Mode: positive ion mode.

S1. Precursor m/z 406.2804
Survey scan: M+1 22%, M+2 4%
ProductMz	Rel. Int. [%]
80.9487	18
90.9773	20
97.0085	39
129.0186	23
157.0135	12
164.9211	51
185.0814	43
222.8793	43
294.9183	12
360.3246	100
Ion formula probably C20H40NO7+. This spectrum alone may not be enough to confirm it. Some main peaks are unassigned, so the spectrum may be mixed. Retention 3.7 min. Energy setting: 27.5.

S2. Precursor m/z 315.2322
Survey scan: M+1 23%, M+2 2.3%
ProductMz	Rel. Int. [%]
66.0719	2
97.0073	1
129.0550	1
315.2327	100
The ion is C21H31O2+. This scan alone may not settle the call. Retention 3.5 min. Energy setting: 27.5.

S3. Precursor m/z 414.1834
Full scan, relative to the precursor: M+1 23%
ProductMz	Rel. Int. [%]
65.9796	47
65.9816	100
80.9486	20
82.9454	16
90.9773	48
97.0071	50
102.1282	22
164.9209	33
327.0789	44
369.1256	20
Precursor loses C2H7N to 369.1256. By mass alone: 102.1282 C6H16N+. Retention 3.7 min. Energy setting: 27.5.

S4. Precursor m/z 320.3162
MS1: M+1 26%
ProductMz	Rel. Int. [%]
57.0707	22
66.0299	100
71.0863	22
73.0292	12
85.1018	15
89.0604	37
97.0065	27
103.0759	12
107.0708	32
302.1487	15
Ion formula probably C18H42NO3+. Retention 3.5 min. Energy setting: 27.5.
Peak assignments: 57.0707 C4H9+ | 71.0863 C5H11+ | 73.0292 C3H5O2+ | 85.1018 C6H13+ | 103.0759 C5H11O2+ | 107.0708 C4H11O3+
Structure candidates for C18H38O3 [M+NH4]+, most likely first: 21% 2-(2-tetradecoxyethoxy)ethanol, CCCCCCCCCCCCCCOCCOCCO | 79% not listed

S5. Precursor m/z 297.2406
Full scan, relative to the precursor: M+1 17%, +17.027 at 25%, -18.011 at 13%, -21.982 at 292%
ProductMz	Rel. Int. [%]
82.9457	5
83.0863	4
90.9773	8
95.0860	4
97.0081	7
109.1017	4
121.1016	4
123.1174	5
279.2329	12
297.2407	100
The ion is C16H34NaO3+. Another ion of the same compound would help confirm this. Retention 3.5 min. Energy setting: 27.5.

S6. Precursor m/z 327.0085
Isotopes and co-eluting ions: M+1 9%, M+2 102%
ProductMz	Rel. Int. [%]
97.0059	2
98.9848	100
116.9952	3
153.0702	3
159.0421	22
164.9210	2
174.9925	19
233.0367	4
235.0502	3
Ion formula probably C9H19Cl3O4P+. Retention 3.6 min. Energy setting: 27.5.

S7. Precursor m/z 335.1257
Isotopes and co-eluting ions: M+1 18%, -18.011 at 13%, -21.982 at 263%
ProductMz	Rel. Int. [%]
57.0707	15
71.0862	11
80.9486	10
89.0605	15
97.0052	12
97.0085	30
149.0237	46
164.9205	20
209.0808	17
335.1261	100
The ion is C19H20NaO4+. Another ion of the same compound would help confirm this. Retention 3.6 min. Energy setting: 27.5.

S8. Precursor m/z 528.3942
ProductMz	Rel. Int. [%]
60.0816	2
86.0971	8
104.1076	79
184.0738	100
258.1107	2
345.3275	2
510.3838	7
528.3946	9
By mass alone: 104.1076 C5H14NO+, 86.0971 C5H12N+. Often a marker: 104.1076 (choline); isomers are possible. Retention 3.5 min. Energy setting: 27.5.

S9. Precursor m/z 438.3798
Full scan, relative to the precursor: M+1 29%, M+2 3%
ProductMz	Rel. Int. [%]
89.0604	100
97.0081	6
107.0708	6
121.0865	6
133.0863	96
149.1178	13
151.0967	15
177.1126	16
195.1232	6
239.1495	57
Ion C23H52NO6+, likely [M+NH4]+ of C23H48O6; structure open. Likely class: Organooxygen compounds. Retention 3.5 min. Energy setting: 27.5.
Peak assignments: 107.0708 C4H11O3+ | 121.0865 C5H13O3+ | 149.1178 C7H17O3+ | 151.0967 C6H15O4+ | 195.1232 C8H19O5+ | 239.1495 C10H23O6+
Structure candidates for C23H48O6 [M+NH4]+, most likely first: 13% 2-[2-[2-[2-(2-tridecoxyethoxy)ethoxy]ethoxy]ethoxy]ethanol, CCCCCCCCCCCCCOCCOCCOCCOCCOCCO | 8% CCCCCCCCCCCC(C)OCCOCCOCCOCCOCCO (in silico) | 3% CCCCCCCC(CCCCC)OCCOCCOCCOCCOCCO | 76% not listed

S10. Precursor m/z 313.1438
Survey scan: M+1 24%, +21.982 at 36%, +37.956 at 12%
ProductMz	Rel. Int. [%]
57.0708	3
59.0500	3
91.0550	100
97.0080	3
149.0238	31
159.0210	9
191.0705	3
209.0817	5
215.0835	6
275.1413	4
[M+H]+ of C19H20O4; probably Benzyl butyl phthalate, CCCCOC(=O)c1ccccc1C(=O)OCc1ccccc1 or a near isomer. Retention 3.5 min. Energy setting: 27.5.
Peak assignments: 91.0550 C7H7+ | 149.0238 C8H5O3+ | 209.0817 C11H13O4+
Structure candidates for C19H20O4 [M+H]+, most likely first: 83% Benzyl butyl phthalate, CCCCOC(=O)c1ccccc1C(=O)OCc1ccccc1 | 17% not listed

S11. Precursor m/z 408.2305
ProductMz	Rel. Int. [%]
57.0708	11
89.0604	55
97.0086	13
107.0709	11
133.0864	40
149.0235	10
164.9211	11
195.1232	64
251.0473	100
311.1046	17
By mass alone: 149.0235 C8H5O3+, 133.0864 C6H13O3+, 107.0709 C4H11O3+, 89.0604 C4H9O2+. Often a marker: 133.0864 (polyethylene glycol unit), 89.0604 (polyethylene glycol unit); isomers are possible. The spectrum may be mixed. Retention 3.6 min. Energy setting: 27.5.

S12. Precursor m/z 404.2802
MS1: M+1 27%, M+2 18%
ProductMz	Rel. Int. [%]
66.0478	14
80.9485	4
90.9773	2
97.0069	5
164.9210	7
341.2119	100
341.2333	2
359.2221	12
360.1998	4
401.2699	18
Ion formula probably C24H38NO4+. Retention 3.5 min. Energy setting: 27.5.
Peak assignments: 341.2119 C22H29O3+ | 359.2221 C22H31O4+

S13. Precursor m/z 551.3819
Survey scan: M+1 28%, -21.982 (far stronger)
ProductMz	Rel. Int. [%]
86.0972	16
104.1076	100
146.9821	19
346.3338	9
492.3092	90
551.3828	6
Precursor loses C3H9N to 492.3092. By mass alone: 104.1076 C5H14NO+, 86.0972 C5H12N+. Often a marker: 104.1076 (choline), 86.0972 (leucine or isoleucine immonium); isomers are possible. Retention 3.5 min. Energy setting: 27.5.

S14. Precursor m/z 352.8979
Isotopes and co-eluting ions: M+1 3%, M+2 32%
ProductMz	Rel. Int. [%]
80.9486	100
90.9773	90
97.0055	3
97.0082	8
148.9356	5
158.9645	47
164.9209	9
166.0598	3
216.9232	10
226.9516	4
Likely inorganic or metal-containing ion. Retention 3.7 min. Energy setting: 27.5.

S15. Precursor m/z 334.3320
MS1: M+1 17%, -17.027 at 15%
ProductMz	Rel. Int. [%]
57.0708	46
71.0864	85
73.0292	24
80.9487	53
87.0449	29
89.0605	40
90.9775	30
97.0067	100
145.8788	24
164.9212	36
Ion formula probably C19H44NO3+. This scan alone may not settle the call. Some main peaks are unassigned, so the spectrum may be mixed. Retention 3.7 min. Energy setting: 27.5.

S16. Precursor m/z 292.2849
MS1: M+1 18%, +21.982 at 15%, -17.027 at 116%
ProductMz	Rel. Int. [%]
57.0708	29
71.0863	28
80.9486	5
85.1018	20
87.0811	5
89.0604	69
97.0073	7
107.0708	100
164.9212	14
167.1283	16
Ion C16H38NO3+, likely [M+NH4]+ of C16H34O3; structure open. Likely class: Organooxygen compounds. Retention 3.5 min. Energy setting: 27.5.
Peak assignments: 57.0708 C4H9+ | 71.0863 C5H11+ | 85.1018 C6H13+ | 87.0811 C5H11O+ | 107.0708 C4H11O3+
Structure candidates for C16H34O3 [M+NH4]+, most likely first: 48% 2-(2-dodecoxyethoxy)ethanol, CCCCCCCCCCCCOCCOCCO | 52% not listed

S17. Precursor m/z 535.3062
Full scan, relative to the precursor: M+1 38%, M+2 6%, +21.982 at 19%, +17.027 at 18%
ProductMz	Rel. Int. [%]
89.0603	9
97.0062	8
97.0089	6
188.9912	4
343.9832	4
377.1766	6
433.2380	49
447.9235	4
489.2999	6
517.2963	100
Precursor loses H2O to 517.2963. By mass alone: 89.0603 C4H9O2+. Retention 3.7 min. Energy setting: 27.5.

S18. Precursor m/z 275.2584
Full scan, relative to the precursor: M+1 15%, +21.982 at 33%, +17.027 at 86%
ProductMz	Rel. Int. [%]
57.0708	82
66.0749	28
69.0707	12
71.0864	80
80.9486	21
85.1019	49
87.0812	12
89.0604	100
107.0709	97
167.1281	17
[M+H]+ of C16H34O3; probably 2-(2-dodecoxyethoxy)ethanol, CCCCCCCCCCCCOCCOCCO or a near isomer. Likely class: Organooxygen compounds. Retention 3.5 min. Energy setting: 27.5.
Peak assignments: 57.0708 C4H9+ | 69.0707 C5H9+ | 71.0864 C5H11+ | 85.1019 C6H13+ | 87.0812 C5H11O+ | 107.0709 C4H11O3+
Structure candidates for C16H34O3 [M+H]+, most likely first: 75% 2-(2-dodecoxyethoxy)ethanol, CCCCCCCCCCCCOCCOCCO | 25% not listed

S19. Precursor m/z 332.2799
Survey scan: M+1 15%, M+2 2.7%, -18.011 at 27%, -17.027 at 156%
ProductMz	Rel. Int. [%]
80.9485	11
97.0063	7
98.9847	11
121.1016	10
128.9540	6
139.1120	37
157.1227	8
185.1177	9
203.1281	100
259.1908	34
Tentatively Dibutyl sebacate, CCCCOC(=O)CCCCCCCCC(=O)OCCCC (C18H34O4, [M+NH4]+). Likely class: Fatty Acyls. Retention 3.7 min. Energy setting: 27.5.
Peak assignments: 121.1016 C9H13+ | 139.1120 C9H15O+ | 157.1227 C9H17O2+ | 203.1281 C10H19O4+ | 259.1908 C14H27O4+
Structure candidates for C18H34O4 [M+NH4]+, most likely first: 62% Dibutyl sebacate, CCCCOC(=O)CCCCCCCCC(=O)OCCCC | 4% 10-octoxy-10-oxodecanoic acid, CCCCCCCCOC(=O)CCCCCCCCC(=O)O | 4% 1-O-butyl 10-O-(2-methylpropyl) decanedioate, CCCCOC(=O)CCCCCCCCC(=O)OCC(C)C | 3% bis(2-methylpropyl) decanedioate, CC(C)COC(=O)CCCCCCCCC(=O)OCC(C)C | 3% ditert-butyl decanedioate, CC(C)(C)OC(=O)CCCCCCCCC(=O)OC(C)(C)C | 24% not listed

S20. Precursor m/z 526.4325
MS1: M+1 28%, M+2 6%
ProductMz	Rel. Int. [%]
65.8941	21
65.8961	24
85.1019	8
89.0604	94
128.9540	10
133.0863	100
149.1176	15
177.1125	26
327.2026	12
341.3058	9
Ion C27H60NO8+, likely [M+NH4]+ of C27H56O8; structure open. Likely class: Organooxygen compounds. Retention 3.6 min. Energy setting: 27.5.
Peak assignments: 85.1019 C6H13+ | 149.1176 C7H17O3+ | 327.2026 C14H31O8+
Structure candidates for C27H56O8 [M+NH4]+, most likely first: 27% CCCCCCCCCCCCCOCCOCCOCCOCCOCCOCCOCCO | 7% CC(C)CCCCCCCCCCOCCOCCOCCOCCOCCOCCOCCO | 4% CCCCCCCCCCCC(C)OCCOCCOCCOCCOCCOCCOCCO (in silico) | 62% not listed

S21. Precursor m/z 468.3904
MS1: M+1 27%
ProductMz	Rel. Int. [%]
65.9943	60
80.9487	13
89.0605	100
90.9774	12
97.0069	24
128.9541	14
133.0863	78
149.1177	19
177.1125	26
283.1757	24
Tentatively Hexaethylene glycol monododecyl ether, CCCCCCCCCCCCOCCOCCOCCOCCOCCOCCO or a related isomer (C24H50O7, [M+NH4]+). Likely class: Organooxygen compounds. Retention 3.4 min. Energy setting: 27.5.
Peak assignments: 149.1177 C7H17O3+ | 283.1757 C12H27O7+
Structure candidates for C24H50O7 [M+NH4]+, most likely first: 39% Hexaethylene glycol monododecyl ether, CCCCCCCCCCCCOCCOCCOCCOCCOCCOCCO | 3% CCCCCCCCCCC(C)OCCOCCOCCOCCOCCOCCO (in silico) | 58% not listed

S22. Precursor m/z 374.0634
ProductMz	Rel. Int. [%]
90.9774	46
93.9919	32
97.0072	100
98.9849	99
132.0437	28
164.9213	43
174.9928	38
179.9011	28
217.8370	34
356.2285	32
Likely inorganic or metal-containing ion. This scan alone may not settle the call. The spectrum may be mixed. Retention 3.4 min. Energy setting: 27.5.

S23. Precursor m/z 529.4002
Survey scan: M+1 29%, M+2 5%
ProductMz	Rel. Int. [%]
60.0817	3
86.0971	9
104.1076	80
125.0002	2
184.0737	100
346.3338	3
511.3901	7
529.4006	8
Candidate ion formulas, none certain: C32H53N2O4+, score 0.79. Top candidate: [M+H]+ of C32H52N2O4. Assuming C32H53N2O4+: peaks explained: 511.3901 C32H51N2O3+, 104.1076 C5H14NO+, 86.0971 C5H12N+. Retention 3.4 min. Energy setting: 27.5.

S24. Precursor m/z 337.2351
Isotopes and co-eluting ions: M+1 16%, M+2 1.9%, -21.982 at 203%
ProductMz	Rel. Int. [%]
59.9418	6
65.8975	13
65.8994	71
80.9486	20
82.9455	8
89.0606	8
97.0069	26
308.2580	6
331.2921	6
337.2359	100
The ion is C18H34NaO4+. Another ion of the same compound would help confirm this. Some main peaks are unassigned, so the spectrum may be mixed. Retention 3.7 min. Energy setting: 27.5.

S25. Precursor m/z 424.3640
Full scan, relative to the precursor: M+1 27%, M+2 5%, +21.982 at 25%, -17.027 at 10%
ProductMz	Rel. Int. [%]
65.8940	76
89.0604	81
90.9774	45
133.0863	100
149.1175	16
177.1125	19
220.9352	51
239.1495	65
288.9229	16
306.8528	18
Tentatively Laureth-5, CCCCCCCCCCCCOCCOCCOCCOCCOCCO or a related isomer (C22H46O6, [M+NH4]+). This scan alone may not settle the call. Retention 3.6 min. Energy setting: 27.5.
Peak assignments: 149.1175 C7H17O3+ | 239.1495 C10H23O6+
Structure candidates for C22H46O6 [M+NH4]+, most likely first: 66% Laureth-5, CCCCCCCCCCCCOCCOCCOCCOCCOCCO | 34% not listed

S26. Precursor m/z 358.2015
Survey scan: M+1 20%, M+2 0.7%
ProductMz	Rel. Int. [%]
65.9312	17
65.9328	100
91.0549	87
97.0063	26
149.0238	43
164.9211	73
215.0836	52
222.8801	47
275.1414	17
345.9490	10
Ion formula probably C21H28NO4+. This spectrum alone may not be enough to confirm it. Some main peaks are unassigned, so the spectrum may be mixed. Retention 3.7 min. Energy setting: 27.5.

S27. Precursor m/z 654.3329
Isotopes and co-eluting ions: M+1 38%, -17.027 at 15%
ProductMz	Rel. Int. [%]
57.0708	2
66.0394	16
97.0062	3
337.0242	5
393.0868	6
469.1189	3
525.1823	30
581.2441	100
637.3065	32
Ion formula probably C33H54NO8P2+. Retention 3.6 min. Energy setting: 27.5.
Peak assignments: 337.0242 C11H15O8P2+ | 393.0868 C15H23O8P2+ | 525.1823 C25H35O8P2+ | 581.2441 C29H43O8P2+ | 637.3065 C33H51O8P2+
Structure candidates for C33H50O8P2 [M+NH4]+, most likely first: 33% CC(C)(C)c1ccc(OP2(=O)OCC3(CO2)COP(=O)(Oc2ccc(C(C)(C)C)cc2C(C)(C)C)OC3)c(C(C)(C)C)c1 | 67% not listed

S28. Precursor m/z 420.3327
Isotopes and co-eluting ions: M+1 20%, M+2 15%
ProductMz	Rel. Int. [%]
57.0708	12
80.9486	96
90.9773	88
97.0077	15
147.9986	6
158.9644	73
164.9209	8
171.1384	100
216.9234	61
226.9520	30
Tentatively Triethylene glycol bis(2-ethylhexanoate), CCCCC(CC)C(=O)OCCOCCOCCOC(=O)C(CC)CCCC (C22H42O6, [M+NH4]+). Some main peaks are unassigned, so the spectrum may be mixed. Retention 3.6 min. Energy setting: 27.5.

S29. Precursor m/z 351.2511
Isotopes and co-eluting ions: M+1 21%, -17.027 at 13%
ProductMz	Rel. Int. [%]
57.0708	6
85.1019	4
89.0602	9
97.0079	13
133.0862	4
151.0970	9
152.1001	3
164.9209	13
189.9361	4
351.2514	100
The ion is C19H36NaO4+. Another ion of the same compound would help confirm this. Retention 3.6 min. Energy setting: 27.5.

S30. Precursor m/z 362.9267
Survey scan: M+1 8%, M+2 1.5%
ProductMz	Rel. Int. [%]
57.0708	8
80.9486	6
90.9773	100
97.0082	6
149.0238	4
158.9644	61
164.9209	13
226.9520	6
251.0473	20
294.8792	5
Reads as salt cluster ion (C5H5O10Na6+). Retention 3.6 min. Energy setting: 27.5.

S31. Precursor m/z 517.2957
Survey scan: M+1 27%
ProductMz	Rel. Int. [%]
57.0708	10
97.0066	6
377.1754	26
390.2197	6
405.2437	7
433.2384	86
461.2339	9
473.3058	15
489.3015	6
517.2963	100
Precursor loses CO2 to 473.3058. Candidate ion formulas, none certain: C27H42N4O4P+, score 0.12. Retention 3.7 min. Energy setting: 27.5.

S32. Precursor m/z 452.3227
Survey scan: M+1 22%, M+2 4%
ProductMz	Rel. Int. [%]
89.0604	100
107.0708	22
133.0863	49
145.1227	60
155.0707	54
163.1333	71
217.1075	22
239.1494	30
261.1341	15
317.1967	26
Likely Bis[2-(2-butoxyethoxy)ethyl] hexandioate, CCCCOCCOCCOC(=O)CCCCC(=O)OCCOCCOCCCC (C22H42O8, [M+NH4]+). Retention 3.5 min. Energy setting: 27.5.
Peak assignments: 89.0604 C4H9O2+ | 107.0708 C4H11O3+ | 133.0863 C6H13O3+ | 145.1227 C8H17O2+ | 155.0707 C8H11O3+ | 163.1333 C8H19O3+ | 217.1075 C10H17O5+ | 239.1494 C10H23O6+
Structure candidates for C22H42O8 [M+NH4]+, most likely first: 71% Bis[2-(2-butoxyethoxy)ethyl] hexandioate, CCCCOCCOCCOC(=O)CCCCC(=O)OCCOCCOCCCC | 29% not listed

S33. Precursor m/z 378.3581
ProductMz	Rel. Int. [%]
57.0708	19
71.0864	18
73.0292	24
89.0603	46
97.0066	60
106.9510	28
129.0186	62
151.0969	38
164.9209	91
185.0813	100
Ion formula probably C21H48NO4+. The spectrum may be mixed. Retention 3.7 min. Energy setting: 27.5.

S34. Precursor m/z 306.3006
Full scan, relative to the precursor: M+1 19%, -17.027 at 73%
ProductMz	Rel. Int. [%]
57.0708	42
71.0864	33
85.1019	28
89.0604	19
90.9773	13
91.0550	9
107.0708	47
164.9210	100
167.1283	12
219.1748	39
Ion C17H40NO3+, likely [M+NH4]+ of C17H36O3; structure open. Retention 3.5 min. Energy setting: 27.5.
Peak assignments: 57.0708 C4H9+ | 71.0864 C5H11+ | 85.1019 C6H13+ | 107.0708 C4H11O3+
Structure candidates for C17H36O3 [M+NH4]+, most likely first: 22% 2-(2-tridecoxyethoxy)ethanol, CCCCCCCCCCCCCOCCOCCO | 4% 2-[2-(11-methyldodecoxy)ethoxy]ethanol, CC(C)CCCCCCCCCCOCCOCCO | 74% not listed

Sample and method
Source: Homo sapiens
MS platform: Thermo Q Exactive Orbitrap
Preparation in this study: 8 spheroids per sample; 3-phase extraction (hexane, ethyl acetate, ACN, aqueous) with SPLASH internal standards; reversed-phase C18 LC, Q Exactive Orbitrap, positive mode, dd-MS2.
Time: day 19
Treatment: adipogenic differentiation cocktail
Extract: ACN phase
Material: Adipocyte spheroids
Strain: TERT-hWA
Method: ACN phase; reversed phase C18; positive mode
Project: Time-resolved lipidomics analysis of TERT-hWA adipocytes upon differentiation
